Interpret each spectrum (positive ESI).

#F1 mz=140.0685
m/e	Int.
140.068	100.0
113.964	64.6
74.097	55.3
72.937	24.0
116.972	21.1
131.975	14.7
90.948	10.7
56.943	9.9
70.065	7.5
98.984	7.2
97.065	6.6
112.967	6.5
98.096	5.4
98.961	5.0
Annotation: Fragments with one fitting formula: 70.065 C4H8N+. No confident formula. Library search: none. It comes off at 320 s.

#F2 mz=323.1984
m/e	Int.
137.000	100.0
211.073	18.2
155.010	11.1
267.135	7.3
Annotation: [M+H]+ of C15H31O5P, probably butyl 3-dibutoxyphosphorylpropanoate, CCCCOC(=O)CCP(=O)(OCCCC)OCCCC. Likely class: Organic phosphonic acids and derivatives. It comes off at 320 s.
Chance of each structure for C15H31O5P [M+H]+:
  butyl 3-dibutoxyphosphorylpropanoate, CCCCOC(=O)CCP(=O)(OCCCC)OCCCC 73%
  other 27%
Assigned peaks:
  267.135 = C11H24O5P+
  211.073 = C7H16O5P+
  155.010 = C3H8O5P+
  137.000 = C3H6O4P+

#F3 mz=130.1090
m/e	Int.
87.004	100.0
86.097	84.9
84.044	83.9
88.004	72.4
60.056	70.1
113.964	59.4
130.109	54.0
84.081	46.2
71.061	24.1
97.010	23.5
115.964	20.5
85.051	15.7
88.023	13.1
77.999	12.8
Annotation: Likely formula C4H11N5 ([M+H]+, ion C4H12N5+). Much of the strong signal is not assigned to this ion. It comes off at 321 s.

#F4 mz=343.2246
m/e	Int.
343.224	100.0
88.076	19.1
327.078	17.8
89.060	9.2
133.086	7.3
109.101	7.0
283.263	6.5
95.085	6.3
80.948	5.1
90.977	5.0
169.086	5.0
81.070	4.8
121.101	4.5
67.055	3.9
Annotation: Tentative composition C20H32NaO3+. This scan alone may not settle the call. It comes off at 322 s.

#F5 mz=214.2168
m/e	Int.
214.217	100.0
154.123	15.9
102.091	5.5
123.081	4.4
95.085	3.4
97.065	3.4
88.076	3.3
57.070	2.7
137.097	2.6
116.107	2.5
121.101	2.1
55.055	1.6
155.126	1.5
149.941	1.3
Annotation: Tentative composition C13H28NO+. This scan alone may not settle the call. It comes off at 322 s.

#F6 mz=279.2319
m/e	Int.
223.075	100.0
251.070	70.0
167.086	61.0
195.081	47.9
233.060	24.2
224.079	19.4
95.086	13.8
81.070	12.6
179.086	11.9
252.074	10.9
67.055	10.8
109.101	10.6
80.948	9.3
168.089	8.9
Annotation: Composition C18H31O2+; not identified further. This scan alone may not settle the call. Much of the strong signal is not assigned to this ion. It comes off at 323 s.

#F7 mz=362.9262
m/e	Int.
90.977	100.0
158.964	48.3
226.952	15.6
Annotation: Reads as salt cluster ion (C5H5O10Na6+). It comes off at 323 s.

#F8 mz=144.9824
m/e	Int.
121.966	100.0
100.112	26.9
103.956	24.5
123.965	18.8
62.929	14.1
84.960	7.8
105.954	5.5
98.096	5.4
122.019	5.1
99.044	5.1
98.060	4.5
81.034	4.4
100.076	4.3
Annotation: Likely inorganic or metal-containing ion. This scan alone may not settle the call. It comes off at 323 s.

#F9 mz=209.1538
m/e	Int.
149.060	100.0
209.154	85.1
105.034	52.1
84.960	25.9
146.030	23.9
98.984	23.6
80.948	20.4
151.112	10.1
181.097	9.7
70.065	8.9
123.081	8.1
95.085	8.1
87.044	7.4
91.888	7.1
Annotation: Tentative composition C13H21O2+. Much of the strong signal is not assigned to this ion. It comes off at 324 s.

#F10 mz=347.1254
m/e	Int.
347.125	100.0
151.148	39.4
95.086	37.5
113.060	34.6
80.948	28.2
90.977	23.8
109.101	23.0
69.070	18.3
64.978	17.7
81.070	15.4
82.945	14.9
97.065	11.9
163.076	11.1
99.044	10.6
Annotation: Tentative composition C20H20NaO4+. Another ion of the same compound would help confirm this. It comes off at 325 s.

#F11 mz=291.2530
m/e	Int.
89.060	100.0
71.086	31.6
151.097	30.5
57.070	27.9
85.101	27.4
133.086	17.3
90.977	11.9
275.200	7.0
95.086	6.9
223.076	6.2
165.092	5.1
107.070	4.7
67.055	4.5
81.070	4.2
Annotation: [M+H]+ of C16H34O4; a weak lead is 2-[2-(2-decoxyethoxy)ethoxy]ethanol, CCCCCCCCCCOCCOCCOCCO or something close to it. Likely class: Organooxygen compounds. It comes off at 325 s.
Chance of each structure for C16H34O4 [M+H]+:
  2-[2-(2-decoxyethoxy)ethoxy]ethanol, CCCCCCCCCCOCCOCCOCCO 66%
  2-[2-(2-decan-2-yloxyethoxy)ethoxy]ethanol, CCCCCCCCC(C)OCCOCCOCCO 7%
  other 27%
Assigned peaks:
  151.097 = C6H15O4+
  107.070 = C4H11O3+
  95.086 = C7H11+
  85.101 = C6H13+
  81.070 = C6H9+
  71.086 = C5H11+
  67.055 = C5H7+
  57.070 = C4H9+

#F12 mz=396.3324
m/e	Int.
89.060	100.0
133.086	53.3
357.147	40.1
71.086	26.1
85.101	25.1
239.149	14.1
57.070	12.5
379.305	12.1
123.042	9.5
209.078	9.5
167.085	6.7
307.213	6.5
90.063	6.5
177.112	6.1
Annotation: [M+NH4]+ of C20H42O6; a weak lead is 2-[2-[2-[2-(2-decoxyethoxy)ethoxy]ethoxy]ethoxy]ethanol, CCCCCCCCCCOCCOCCOCCOCCOCCO or something close to it. Likely class: Organooxygen compounds. It comes off at 325 s.
Chance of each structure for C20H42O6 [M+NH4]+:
  2-[2-[2-[2-(2-decoxyethoxy)ethoxy]ethoxy]ethoxy]ethanol, CCCCCCCCCCOCCOCCOCCOCCOCCO 64%
  other 36%
Assigned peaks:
  379.305 = C20H43O6+
  239.149 = C10H23O6+
  177.112 = C8H17O4+
  133.086 = C6H13O3+
  89.060 = C4H9O2+
  85.101 = C6H13+
  71.086 = C5H11+
  57.070 = C4H9+

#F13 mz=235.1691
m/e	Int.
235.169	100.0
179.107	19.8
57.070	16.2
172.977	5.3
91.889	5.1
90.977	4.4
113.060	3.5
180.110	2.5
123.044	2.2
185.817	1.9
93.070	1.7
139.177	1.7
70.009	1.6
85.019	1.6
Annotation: [M+H]+ of C15H22O2, probably 3,5-Ditert-butyl-4-hydroxybenzaldehyde, CC(C)(C)c1cc(C=O)cc(C(C)(C)C)c1O. It comes off at 327 s.
Chance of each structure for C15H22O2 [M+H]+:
  3,5-Ditert-butyl-4-hydroxybenzaldehyde, CC(C)(C)c1cc(C=O)cc(C(C)(C)C)c1O 82%
  3,5-Di-tert-butylsalicylaldehyde, CC(C)(C)c1cc(C=O)c(O)c(C(C)(C)C)c1 8%
  other 10%
Assigned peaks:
  235.169 = C15H23O2+ precursor
  179.107 = C11H15O2+
  123.044 = C7H7O2+
  113.060 = C6H9O2+
  93.070 = C7H9+
  57.070 = C4H9+

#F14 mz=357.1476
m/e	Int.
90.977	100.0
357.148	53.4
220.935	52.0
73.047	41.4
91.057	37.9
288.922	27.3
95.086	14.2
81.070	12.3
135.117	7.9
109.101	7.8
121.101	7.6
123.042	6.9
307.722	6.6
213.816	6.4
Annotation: Fragments with one fitting formula: 135.117 C10H15+, 121.101 C9H13+, 109.101 C8H13+, 95.086 C7H11+, 81.070 C6H9+. No confident formula. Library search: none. It comes off at 328 s.

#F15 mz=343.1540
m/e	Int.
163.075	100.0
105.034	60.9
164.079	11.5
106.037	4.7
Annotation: [M+H]+ of C20H22O5; best candidate, uncertain: Di(propylene glycol) dibenzoate, CC(COCC(C)OC(=O)c1ccccc1)OC(=O)c1ccccc1. Likely class: Benzene and substituted derivatives. It comes off at 329 s.
Chance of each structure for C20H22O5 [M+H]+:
  Di(propylene glycol) dibenzoate, CC(COCC(C)OC(=O)c1ccccc1)OC(=O)c1ccccc1 61%
  2-(2-benzoyloxypropoxy)propyl benzoate, CC(COC(=O)c1ccccc1)OCC(C)OC(=O)c1ccccc1 11%
  3-(3-benzoyloxypropoxy)propyl benzoate, O=C(OCCCOCCCOC(=O)c1ccccc1)c1ccccc1 10%
  2-(1-benzoyloxypropan-2-yloxy)propyl benzoate, CC(COC(=O)c1ccccc1)OC(C)COC(=O)c1ccccc1 9%
  other 9%
Assigned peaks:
  163.075 = C10H11O2+
  105.034 = C7H5O+

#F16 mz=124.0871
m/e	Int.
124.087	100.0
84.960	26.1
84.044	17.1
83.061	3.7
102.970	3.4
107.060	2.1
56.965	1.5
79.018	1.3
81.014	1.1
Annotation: Tentative composition C6H10N3+. May be an in-source fragment. It comes off at 330 s.

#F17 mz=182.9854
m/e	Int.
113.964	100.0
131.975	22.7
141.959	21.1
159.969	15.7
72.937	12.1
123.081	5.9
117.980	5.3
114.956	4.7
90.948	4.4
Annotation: Likely inorganic or metal-containing ion. It comes off at 332 s.

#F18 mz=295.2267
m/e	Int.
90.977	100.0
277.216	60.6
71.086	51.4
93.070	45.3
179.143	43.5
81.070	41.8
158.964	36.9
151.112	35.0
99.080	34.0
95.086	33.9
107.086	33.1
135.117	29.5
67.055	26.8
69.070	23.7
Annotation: Composition C18H31O3+; not identified further. It comes off at 336 s.
Assigned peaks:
  277.216 = C18H29O2+
  179.143 = C12H19O+
  151.112 = C10H15O+
  135.117 = C10H15+
  107.086 = C8H11+
  99.080 = C6H11O+
  95.086 = C7H11+
  93.070 = C7H9+
  81.070 = C6H9+
  71.086 = C5H11+
  69.070 = C5H9+
  67.055 = C5H7+

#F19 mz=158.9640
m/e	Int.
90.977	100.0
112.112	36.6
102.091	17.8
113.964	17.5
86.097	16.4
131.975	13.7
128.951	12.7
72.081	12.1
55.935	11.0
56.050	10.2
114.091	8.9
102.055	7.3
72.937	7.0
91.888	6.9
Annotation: Likely inorganic or metal-containing ion. This scan alone may not settle the call. It comes off at 338 s.

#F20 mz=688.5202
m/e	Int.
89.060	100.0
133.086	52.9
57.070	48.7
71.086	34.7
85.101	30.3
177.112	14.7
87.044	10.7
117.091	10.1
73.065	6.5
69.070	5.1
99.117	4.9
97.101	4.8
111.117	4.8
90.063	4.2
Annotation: [M+NH4]+ of C34H70O12; a weak lead is CCCCCCCCCCCCOCCOCCOCCOCCOCCOCCOCCOCCOCCOCCOCCO or something close to it. Likely class: Organooxygen compounds. It comes off at 338 s.
Chance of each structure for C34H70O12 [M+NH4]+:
  CCCCCCCCCCCCOCCOCCOCCOCCOCCOCCOCCOCCOCCOCCOCCO 57%
  other 43%
Assigned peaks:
  177.112 = C8H17O4+
  133.086 = C6H13O3+
  117.091 = C6H13O2+
  111.117 = C8H15+
  99.117 = C7H15+
  97.101 = C7H13+
  89.060 = C4H9O2+
  87.044 = C4H7O2+
  85.101 = C6H13+
  73.065 = C4H9O+
  71.086 = C5H11+
  69.070 = C5H9+
  57.070 = C4H9+

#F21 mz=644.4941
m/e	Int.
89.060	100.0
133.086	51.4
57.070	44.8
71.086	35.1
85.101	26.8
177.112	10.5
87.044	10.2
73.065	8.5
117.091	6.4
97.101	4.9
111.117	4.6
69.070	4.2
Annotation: [M+NH4]+ of C32H66O11; a weak lead is CCCCCCCCCCCCOCCOCCOCCOCCOCCOCCOCCOCCOCCOCCO or something close to it. Likely class: Organooxygen compounds. It comes off at 338 s.
Chance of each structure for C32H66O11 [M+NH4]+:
  CCCCCCCCCCCCOCCOCCOCCOCCOCCOCCOCCOCCOCCOCCO 54%
  other 46%
Assigned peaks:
  177.112 = C8H17O4+
  133.086 = C6H13O3+
  117.091 = C6H13O2+
  111.117 = C8H15+
  97.101 = C7H13+
  89.060 = C4H9O2+
  87.044 = C4H7O2+
  85.101 = C6H13+
  73.065 = C4H9O+
  71.086 = C5H11+
  69.070 = C5H9+
  57.070 = C4H9+

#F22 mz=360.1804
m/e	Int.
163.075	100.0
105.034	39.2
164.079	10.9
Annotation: [M+NH4]+ of C20H22O5; best candidate, uncertain: Di(propylene glycol) dibenzoate, CC(COCC(C)OC(=O)c1ccccc1)OC(=O)c1ccccc1. Likely class: Benzene and substituted derivatives. It comes off at 339 s.
Chance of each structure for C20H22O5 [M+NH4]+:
  Di(propylene glycol) dibenzoate, CC(COCC(C)OC(=O)c1ccccc1)OC(=O)c1ccccc1 63%
  2-(2-benzoyloxypropoxy)propyl benzoate, CC(COC(=O)c1ccccc1)OCC(C)OC(=O)c1ccccc1 14%
  2-(1-benzoyloxypropan-2-yloxy)propyl benzoate, CC(COC(=O)c1ccccc1)OC(C)COC(=O)c1ccccc1 6%
  3-(3-benzoyloxypropoxy)propyl benzoate, O=C(OCCCOCCCOC(=O)c1ccccc1)c1ccccc1 4%
  other 13%
Assigned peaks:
  163.075 = C10H11O2+
  105.034 = C7H5O+

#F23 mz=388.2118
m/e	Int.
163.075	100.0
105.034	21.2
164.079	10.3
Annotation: Tentative composition C22H30NO5+. It comes off at 340 s.
Assigned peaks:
  163.075 = C10H11O2+
  105.034 = C7H5O+

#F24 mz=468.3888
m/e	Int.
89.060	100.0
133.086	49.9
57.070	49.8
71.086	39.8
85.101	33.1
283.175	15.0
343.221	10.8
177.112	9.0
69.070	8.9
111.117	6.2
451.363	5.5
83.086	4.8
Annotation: [M+NH4]+ of C24H50O7; a weak lead is Hexaethylene glycol monododecyl ether, CCCCCCCCCCCCOCCOCCOCCOCCOCCOCCO or something close to it. Likely class: Organooxygen compounds. It comes off at 341 s.
Chance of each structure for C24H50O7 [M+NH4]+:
  Hexaethylene glycol monododecyl ether, CCCCCCCCCCCCOCCOCCOCCOCCOCCOCCO 56%
  other 44%
Assigned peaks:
  451.363 = C24H51O7+
  283.175 = C12H27O7+
  111.117 = C8H15+
  85.101 = C6H13+
  83.086 = C6H11+
  71.086 = C5H11+
  69.070 = C5H9+
  57.070 = C4H9+

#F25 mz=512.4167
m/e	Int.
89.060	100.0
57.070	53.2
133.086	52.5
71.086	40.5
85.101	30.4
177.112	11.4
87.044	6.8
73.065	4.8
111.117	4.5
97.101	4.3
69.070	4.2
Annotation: [M+NH4]+ of C26H54O8; a weak lead is Dodecylheptaglycol, CCCCCCCCCCCCOCCOCCOCCOCCOCCOCCOCCO or something close to it. Likely class: Organooxygen compounds. It comes off at 343 s.
Chance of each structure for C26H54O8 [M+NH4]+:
  Dodecylheptaglycol, CCCCCCCCCCCCOCCOCCOCCOCCOCCOCCOCCO 54%
  other 46%
Assigned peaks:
  177.112 = C8H17O4+
  133.086 = C6H13O3+
  111.117 = C8H15+
  97.101 = C7H13+
  89.060 = C4H9O2+
  87.044 = C4H7O2+
  85.101 = C6H13+
  73.065 = C4H9O+
  71.086 = C5H11+
  69.070 = C5H9+
  57.070 = C4H9+

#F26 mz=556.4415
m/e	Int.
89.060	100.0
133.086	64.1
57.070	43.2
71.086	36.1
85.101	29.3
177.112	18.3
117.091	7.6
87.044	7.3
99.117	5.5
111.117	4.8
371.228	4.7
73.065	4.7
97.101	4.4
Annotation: [M+NH4]+ of C28H58O9; probably Octaethylene glycol monododecyl ether, CCCCCCCCCCCCOCCOCCOCCOCCOCCOCCOCCOCCO or a near isomer. Likely class: Organooxygen compounds. It comes off at 343 s.
Chance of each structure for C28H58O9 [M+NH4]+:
  Octaethylene glycol monododecyl ether, CCCCCCCCCCCCOCCOCCOCCOCCOCCOCCOCCOCCO 74%
  other 26%
Assigned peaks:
  371.228 = C16H35O9+
  177.112 = C8H17O4+
  133.086 = C6H13O3+
  117.091 = C6H13O2+
  111.117 = C8H15+
  99.117 = C7H15+
  97.101 = C7H13+
  89.060 = C4H9O2+
  87.044 = C4H7O2+
  85.101 = C6H13+
  73.065 = C4H9O+
  71.086 = C5H11+
  57.070 = C4H9+

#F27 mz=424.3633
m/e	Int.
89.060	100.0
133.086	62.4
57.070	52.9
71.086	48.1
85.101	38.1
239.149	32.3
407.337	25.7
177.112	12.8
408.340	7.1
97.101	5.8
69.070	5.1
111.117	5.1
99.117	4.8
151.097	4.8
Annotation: [M+NH4]+ of C22H46O6; a weak lead is Laureth-5, CCCCCCCCCCCCOCCOCCOCCOCCOCCO or something close to it. Likely class: Organooxygen compounds. It comes off at 345 s.
Chance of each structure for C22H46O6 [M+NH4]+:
  Laureth-5, CCCCCCCCCCCCOCCOCCOCCOCCOCCO 69%
  CCCCCC(C)CCCCCOCCOCCOCCOCCOCCO 7%
  CCCCCCCCC(C)CCOCCOCCOCCOCCOCCO 6%
  CCCCCCC(C)CCCCOCCOCCOCCOCCOCCO 3%
  other 15%
Assigned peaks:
  407.337 = C22H47O6+
  239.149 = C10H23O6+
  151.097 = C6H15O4+
  111.117 = C8H15+
  99.117 = C7H15+
  97.101 = C7H13+
  85.101 = C6H13+
  71.086 = C5H11+
  69.070 = C5H9+
  57.070 = C4H9+

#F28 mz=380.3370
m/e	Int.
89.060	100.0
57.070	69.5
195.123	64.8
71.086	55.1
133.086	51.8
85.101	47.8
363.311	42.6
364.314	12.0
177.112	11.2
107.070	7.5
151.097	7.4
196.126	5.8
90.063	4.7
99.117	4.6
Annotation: [M+NH4]+ of C20H42O5; probably 3,6,9,12-Tetraoxatetracosan-1-ol, CCCCCCCCCCCCOCCOCCOCCOCCO or a near isomer. Likely class: Organooxygen compounds. It comes off at 345 s.
Chance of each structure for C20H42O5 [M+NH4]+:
  3,6,9,12-Tetraoxatetracosan-1-ol, CCCCCCCCCCCCOCCOCCOCCOCCO 79%
  2-[2-[2-[2-(5-methylundecoxy)ethoxy]ethoxy]ethoxy]ethanol, CCCCCCC(C)CCCCOCCOCCOCCOCCO 5%
  other 16%
Assigned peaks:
  363.311 = C20H43O5+
  195.123 = C8H19O5+
  151.097 = C6H15O4+
  107.070 = C4H11O3+
  99.117 = C7H15+
  85.101 = C6H13+
  71.086 = C5H11+
  57.070 = C4H9+

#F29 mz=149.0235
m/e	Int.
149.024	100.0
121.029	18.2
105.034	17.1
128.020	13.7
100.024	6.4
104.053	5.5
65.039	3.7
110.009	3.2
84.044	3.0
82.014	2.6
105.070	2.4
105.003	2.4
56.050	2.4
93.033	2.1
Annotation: Composition C8H5O3+; not identified further. It comes off at 346 s.

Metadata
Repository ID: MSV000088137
